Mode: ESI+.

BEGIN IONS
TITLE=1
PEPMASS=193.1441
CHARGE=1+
57.0340 7 C3H5O+ (C6H16O3 lost)
59.0496 100 C3H7O+ (C6H14O3 lost)
87.0442 7 C4H7O2+ (C5H14O2 lost)
89.0599 20 C4H9O2+ (C5H12O2 lost)
117.0913 5 C6H13O2+ (C3H8O2 lost)
119.0494 15
133.0862 6 C6H13O3+ (C3H8O lost)
135.0446 11
149.0600 7
170.9733 8
END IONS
Tentative composition C9H21O4+. Class: Organooxygen compounds. (p = 0.74). Retention time: 128 s.
Ranked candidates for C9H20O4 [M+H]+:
2-[2-(2-hydroxypropoxy)propoxy]propan-1-ol, CC(O)COC(C)COC(C)CO (0.16)
3-[3-(3-hydroxypropoxy)propoxy]propan-1-ol, OCCCOCCCOCCCO (0.11)
none of these (0.73)

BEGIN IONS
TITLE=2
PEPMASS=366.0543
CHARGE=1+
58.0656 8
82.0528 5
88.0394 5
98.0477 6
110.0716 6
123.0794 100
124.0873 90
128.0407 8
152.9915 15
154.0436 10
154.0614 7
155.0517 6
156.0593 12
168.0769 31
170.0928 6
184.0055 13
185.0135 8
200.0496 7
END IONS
Fragments with one fitting formula: 168.0769 C7H10N3O2+, 154.0614 C6H8N3O2+, 124.0873 C6H10N3+, 110.0716 C5H8N3+, 88.0394 C3H6NO2+, 58.0656 C3H8N+. Ranked ion formulas (unconfirmed): C10H16N5O6S2+, score 0.11. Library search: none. Retention time: 22 s.

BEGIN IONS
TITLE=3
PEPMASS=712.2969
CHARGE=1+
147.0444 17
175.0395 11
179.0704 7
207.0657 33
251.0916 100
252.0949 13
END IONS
Ranked ion formulas (unconfirmed): C37H46NO13+, score 0.42. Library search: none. Retention time: 203 s.

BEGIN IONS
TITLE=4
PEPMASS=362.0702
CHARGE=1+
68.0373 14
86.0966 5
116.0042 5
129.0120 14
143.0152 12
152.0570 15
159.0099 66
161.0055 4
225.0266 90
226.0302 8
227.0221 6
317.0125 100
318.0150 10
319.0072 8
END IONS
Mass differences fit C2H7N to 317.0125. Fragments with one fitting formula: 86.0966 C5H12N+. No confident formula. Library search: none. Retention time: 21 s.

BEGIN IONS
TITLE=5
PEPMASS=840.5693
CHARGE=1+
57.0704 49 C4H9+ (piece *C(C)(C)C)
87.0442 48 C4H7O2+
87.0798 6 C5H11O+
89.0598 100 C4H9O2+ (piece *CCOCCO)
91.8899 16
121.0651 13 C8H9O+
131.0708 7 C6H11O3+
133.0863 66 C6H13O3+ (piece *CCOCCOCCO)
147.0806 9 C10H11O+
149.0961 6 C10H13O+
165.0917 6 C10H13O2+
177.1123 13 C8H17O4+ (piece *CCOCCOCCOCCO)
233.1908 29 C16H25O+ (piece *CCOc1ccc(C(C)(C)CC(C)(C)C)cc1)
277.2165 29 C18H29O2+ (piece *CCOCCOc1ccc(C(C)(C)CC(C)(C)C)cc1)
324.2481 7
508.8975 7
529.3328 6
540.1941 6
552.9598 6
555.2343 6
580.4659 7
603.7341 7
END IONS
Likely Triton X-100.14, CC(C)(C)CC(C)(C)c1ccc(OCCOCCOCCOCCOCCOCCOCCOCCOCCOCCOCCOCCOCCOCCO)cc1 (C42H78O15, [M+NH4]+). Class: Benzene and substituted derivatives. (p = 0.75). Retention time: 322 s.
Ranked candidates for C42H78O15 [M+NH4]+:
Triton X-100.14, CC(C)(C)CC(C)(C)c1ccc(OCCOCCOCCOCCOCCOCCOCCOCCOCCOCCOCCOCCOCCOCCO)cc1 (0.75)
CCCCCCCCc1ccc(OCCOCCOCCOCCOCCOCCOCCOCCOCCOCCOCCOCCOCCOCCO)cc1 (0.03)
none of these (0.22)

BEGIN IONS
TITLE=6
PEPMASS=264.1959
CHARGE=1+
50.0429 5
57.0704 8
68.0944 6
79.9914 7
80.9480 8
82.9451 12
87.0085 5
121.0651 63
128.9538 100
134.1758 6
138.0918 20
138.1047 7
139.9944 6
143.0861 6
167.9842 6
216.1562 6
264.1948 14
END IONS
Tentative composition C16H26NO2+. Some main peaks are unassigned, so the spectrum may be mixed. Retention time: 265 s.

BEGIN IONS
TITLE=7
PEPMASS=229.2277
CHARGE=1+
184.1701 100 C11H22NO+ (C2H7N lost)
185.1736 13
229.2276 43 C13H29N2O+ (precursor)
END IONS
Likely N-[3-(dimethylamino)propyl]octanamide, CCCCCCCC(=O)NCCCN(C)C (C13H28N2O, [M+H]+). (p = 0.78). Retention time: 183 s.
Ranked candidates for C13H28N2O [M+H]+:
N-[3-(dimethylamino)propyl]octanamide, CCCCCCCC(=O)NCCCN(C)C (0.78)
none of these (0.22)

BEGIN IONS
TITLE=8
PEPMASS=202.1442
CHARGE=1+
70.0655 6 C4H8N+ (C6H12O3 lost)
72.0811 17 C4H10N+ (C6H10O3 lost)
86.0966 100 C5H12N+ (C5H8O3 lost)
100.0758 7 C5H10NO+ (C5H10O2 lost)
112.1123 12 C7H14N+ (C3H6O3 lost)
116.0709 5 C5H10NO2+ (C5H10O lost)
126.0554 5
128.1436 7 C8H18N+ (C2H2O3 lost)
129.1391 17
130.9668 5
132.1023 88 C6H14NO2+ (C4H6O lost)
132.9698 12
138.0552 6
142.0505 5
144.0660 5 C6H10NO3+ (C4H10 lost)
156.1385 68 C9H18NO+ (CH2O2 lost)
157.1336 32
160.9649 6
174.0339 15
174.0916 14
186.0918 23
202.1445 8 C10H20NO3+ (precursor)
END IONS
Likely formula C10H19NO3 ([M+H]+, ion C10H20NO3+). (p = 0.83). Retention time: 30 s.
Ranked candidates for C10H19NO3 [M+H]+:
3-methyl-2-(2-methylpropanoylamino)pentanoic acid, CCC(C)C(NC(=O)C(C)C)C(=O)O (0.21)
C4:0 N-Acyl Leucine, CCCC(=O)NC(CC(C)C)C(=O)O (0.05)
N-butyryl-isoleucine, CCCC(=O)NC(C(=O)O)C(C)CC (0.05)
4-methyl-2-(2-methylpropanoylamino)pentanoic acid, CC(C)CC(NC(=O)C(C)C)C(=O)O (in silico) (0.03)
none of these (0.66)

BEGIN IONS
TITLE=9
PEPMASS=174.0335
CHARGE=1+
60.0561 78
70.0655 97 C4H8N+ (CN2O2S lost)
72.0811 17
89.0169 11 C2H5N2S+ (C3H3NO2 lost)
100.1122 13
111.0014 14 C4H3N2S+ (CH5NO2 lost)
112.0759 12
113.9640 15 C3NO2S+ (C2H8N2 lost)
114.0552 13 C5H8NO2+ (N2S lost)
116.0709 86
128.0458 12 C4H6N3O2+ (CH2S lost)
128.0710 10
128.9511 27
130.0438 39 C4H8N3S+ (CO2 lost)
130.0979 30
133.9270 12
146.9617 15
149.9407 19
151.9375 32
157.0068 38 C5H5N2O2S+ (NH3 lost)
158.0926 28
174.0335 100 C5H8N3O2S+ (precursor)
END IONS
Tentative composition C5H8N3O2S+. (p = 0.54). Retention time: 17 s.

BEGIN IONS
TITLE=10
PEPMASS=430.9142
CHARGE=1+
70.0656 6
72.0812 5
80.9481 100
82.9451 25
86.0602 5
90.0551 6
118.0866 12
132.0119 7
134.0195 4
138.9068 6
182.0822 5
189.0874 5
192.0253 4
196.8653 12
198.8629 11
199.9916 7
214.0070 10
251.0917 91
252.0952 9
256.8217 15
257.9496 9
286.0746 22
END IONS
Likely salt cluster ion: C6H6O12Na7+. A better scan would help confirm this. (p = 0.83). Retention time: 14 s.

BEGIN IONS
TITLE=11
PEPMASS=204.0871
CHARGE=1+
59.8918 4
61.0289 4 C2H5O2+ (C6H9NO3 lost)
73.8968 5
84.0446 9 C4H6NO+ (C4H8O4 lost)
90.9768 13
96.0446 9 C5H6NO+ (C3H8O4 lost)
109.0650 10 C7H9O+ (CH5NO4 lost)
126.0553 41 C6H8NO2+ (C2H6O3 lost)
127.0585 6
136.0764 5
138.0555 100 C7H8NO2+ (CH6O3 lost)
139.0587 8
139.9133 5
144.0660 22 C6H10NO3+ (C2H4O2 lost)
165.0967 4
168.0656 10 C8H10NO3+ (2 H2O lost)
169.0866 7
171.8475 5
186.0765 9 C8H12NO4+ (H2O lost)
END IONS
Likely N-acetylglucosamine, CC(=O)NC1C(O)OC(CO)C(O)C1O or a close isomer (C8H15NO6, [M+H-H2O]+). Class: Organooxygen compounds. (p = 0.74). Retention time: 207 s.
Ranked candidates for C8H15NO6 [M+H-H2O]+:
N-acetylglucosamine, CC(=O)NC1C(O)OC(CO)C(O)C1O (0.30)
N-Acetyl-D-Mannosamine, CC(=O)NC(C=O)C(O)C(O)C(O)CO (0.05)
none of these (0.65)

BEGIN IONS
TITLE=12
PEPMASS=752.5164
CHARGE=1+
57.0704 44 C4H9+ (piece *C(C)(C)C)
87.0442 24 C4H7O2+
89.0598 100 C4H9O2+ (piece *CCOCCO)
121.0651 13 C8H9O+
131.0708 7 C6H11O3+
133.0863 48 C6H13O3+ (piece *CCOCCOCCO)
147.0808 12 C10H11O+
149.0966 5 C10H13O+
165.0913 7 C10H13O2+
177.1127 11 C8H17O4+ (piece *CCOCCOCCOCCO)
233.1902 20 C16H25O+ (piece *CCOc1ccc(C(C)(C)CC(C)(C)C)cc1)
277.2164 20 C18H29O2+ (piece *CCOCCOc1ccc(C(C)(C)CC(C)(C)C)cc1)
278.2205 5
END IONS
Likely CC(C)(C)CC(C)(C)c1ccc(OCCOCCOCCOCCOCCOCCOCCOCCOCCOCCOCCOCCO)cc1 (C38H70O13, [M+NH4]+). Class: Benzene and substituted derivatives. (p = 0.75). Retention time: 324 s.
Ranked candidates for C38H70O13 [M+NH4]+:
CC(C)(C)CC(C)(C)c1ccc(OCCOCCOCCOCCOCCOCCOCCOCCOCCOCCOCCOCCO)cc1 (0.75)
CCCCCCCCc1ccc(OCCOCCOCCOCCOCCOCCOCCOCCOCCOCCOCCOCCO)cc1 (0.04)
none of these (0.21)

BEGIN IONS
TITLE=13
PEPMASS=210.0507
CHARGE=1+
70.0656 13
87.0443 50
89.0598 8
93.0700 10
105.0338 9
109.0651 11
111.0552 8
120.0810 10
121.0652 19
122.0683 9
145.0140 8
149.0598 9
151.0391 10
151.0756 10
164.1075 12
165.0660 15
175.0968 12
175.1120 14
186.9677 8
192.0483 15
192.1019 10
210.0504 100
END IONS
Fragments with one fitting formula: 145.0140 C5H5O5+, 111.0552 C5H7N2O+, 89.0598 C4H9O2+, 87.0443 C4H7O2+. Commonly read as 89.0598 (polyethylene glycol unit), though other structures fit. No confident formula. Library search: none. Retention time: 32 s.

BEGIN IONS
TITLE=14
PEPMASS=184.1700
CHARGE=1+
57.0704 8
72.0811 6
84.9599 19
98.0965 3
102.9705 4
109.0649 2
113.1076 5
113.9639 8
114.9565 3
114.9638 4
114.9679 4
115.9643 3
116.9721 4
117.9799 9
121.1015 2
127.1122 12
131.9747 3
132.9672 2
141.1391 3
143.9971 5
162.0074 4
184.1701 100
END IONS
Tentative composition C11H22NO+. May be an in-source fragment. Retention time: 186 s.

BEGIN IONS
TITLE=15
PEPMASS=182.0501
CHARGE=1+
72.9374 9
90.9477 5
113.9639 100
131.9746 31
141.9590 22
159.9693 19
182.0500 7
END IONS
Likely iron adduct ion: FeC7H14N2+. (p = 0.74). Retention time: 45 s.

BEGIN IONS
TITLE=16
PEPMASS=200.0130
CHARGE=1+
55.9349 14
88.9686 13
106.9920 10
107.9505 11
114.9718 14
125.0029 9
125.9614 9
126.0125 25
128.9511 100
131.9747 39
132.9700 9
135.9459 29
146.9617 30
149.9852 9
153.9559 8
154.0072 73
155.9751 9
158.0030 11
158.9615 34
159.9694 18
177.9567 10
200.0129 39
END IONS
Reads as inorganic or metal-containing ion. (p = 0.80). Retention time: 93 s.

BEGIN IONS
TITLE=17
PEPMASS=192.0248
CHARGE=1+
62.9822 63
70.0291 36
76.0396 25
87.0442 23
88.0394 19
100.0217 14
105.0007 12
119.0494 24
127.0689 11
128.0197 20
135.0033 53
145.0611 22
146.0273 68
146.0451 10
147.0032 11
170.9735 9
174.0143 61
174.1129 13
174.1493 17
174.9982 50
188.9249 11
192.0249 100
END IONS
Mass differences fit NH3 to 174.9982, H2O to 174.0143, CH3NO to 147.0032, C5H7NO3 to 62.9822. No confident formula. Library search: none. Retention time: 17 s.

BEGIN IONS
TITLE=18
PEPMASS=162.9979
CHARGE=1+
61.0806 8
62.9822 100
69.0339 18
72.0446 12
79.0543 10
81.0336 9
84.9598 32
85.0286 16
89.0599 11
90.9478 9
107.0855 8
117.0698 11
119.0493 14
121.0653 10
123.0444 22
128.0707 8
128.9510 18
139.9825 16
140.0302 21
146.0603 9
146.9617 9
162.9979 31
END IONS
No confident formula. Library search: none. Retention time: 23 s.

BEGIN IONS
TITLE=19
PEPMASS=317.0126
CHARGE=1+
67.0295 4 C3H3N2+
68.0373 38
86.0966 4
88.9931 8
102.0010 7 C3H4NOS+
116.0041 5
129.0120 38 C4H5N2OS+ (C4H4N4O3S lost)
142.0072 5 C4H4N3OS+ (C4H5N3O3S lost)
143.0152 13 C4H5N3OS+•
159.0099 100 C4H5N3O2S+•
160.0133 4
192.0341 6 C7H6N5S+ (CH3NO4S lost)
206.0501 6
225.0265 100
226.0304 8
227.0224 5
317.0124 15 C8H9N6O4S2+ (precursor)
END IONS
Tentative composition C8H9N6O4S2+. (p = 0.76). Retention time: 21 s.

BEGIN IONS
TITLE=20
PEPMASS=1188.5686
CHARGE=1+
71.0495 34 C4H7O+
83.0494 21 C5H7O+
85.0286 100 C4H5O2+
95.0857 12 C7H11+
97.0286 16 C5H5O2+
105.0184 39 C3H5O4+
107.0857 10 C8H11+
109.0287 18 C6H5O2+
109.1014 15 C8H13+
111.0441 24 C6H7O2+
119.0858 9 C9H11+
121.1016 13 C9H13+
127.0393 46 C6H7O3+
129.0549 30 C6H9O3+
145.0499 11 C6H9O4+
147.0655 13 C6H11O4+
163.1484 10 C12H19+
213.0393 12 C9H9O6+
231.0499 12 C9H11O7+
239.0918 9 C12H15O5+
271.2423 16 C20H31+
293.1238 9 C12H21O8+
END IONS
Likely formula C53H86O28 ([M+NH4]+, ion C53H90NO28+). Class: Prenol lipids. (p = 0.86). Retention time: 219 s.

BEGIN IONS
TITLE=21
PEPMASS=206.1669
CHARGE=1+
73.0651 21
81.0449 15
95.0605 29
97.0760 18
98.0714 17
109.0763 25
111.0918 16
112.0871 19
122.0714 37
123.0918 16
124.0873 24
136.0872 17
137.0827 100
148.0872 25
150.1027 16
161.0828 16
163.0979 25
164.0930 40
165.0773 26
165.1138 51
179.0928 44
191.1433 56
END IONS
Fragments with one fitting formula: 150.1027 C8H12N3+, 148.0872 C8H10N3+, 136.0872 C7H10N3+, 124.0873 C6H10N3+, 123.0918 C7H11N2+, 122.0714 C6H8N3+, 112.0871 C5H10N3+, 111.0918 C6H11N2+, 109.0763 C6H9N2+, 98.0714 C4H8N3+, 97.0760 C5H9N2+, 95.0605 C5H7N2+, 81.0449 C4H5N2+. No confident formula. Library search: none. Retention time: 453 s.

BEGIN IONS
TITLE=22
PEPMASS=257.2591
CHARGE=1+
212.2013 100 C13H26NO+ (C2H7N lost)
213.2047 16
257.2589 55 C15H33N2O+ (precursor)
END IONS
Likely N-[3-(dimethylamino)propyl]decanamide, CCCCCCCCCC(=O)NCCCN(C)C (C15H32N2O, [M+H]+). Class: Fatty Acyls. (p = 0.79). Retention time: 220 s.
Ranked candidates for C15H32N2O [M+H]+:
N-[3-(dimethylamino)propyl]decanamide, CCCCCCCCCC(=O)NCCCN(C)C (0.79)
none of these (0.21)

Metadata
Species: Homo sapiens
Acquired on: Q Exactive
Preparation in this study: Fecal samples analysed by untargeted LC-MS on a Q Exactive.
Clinical group: inflammatory bowel disease
Material: feces
Study: IBD Stool Samples Metabolomics
Accession: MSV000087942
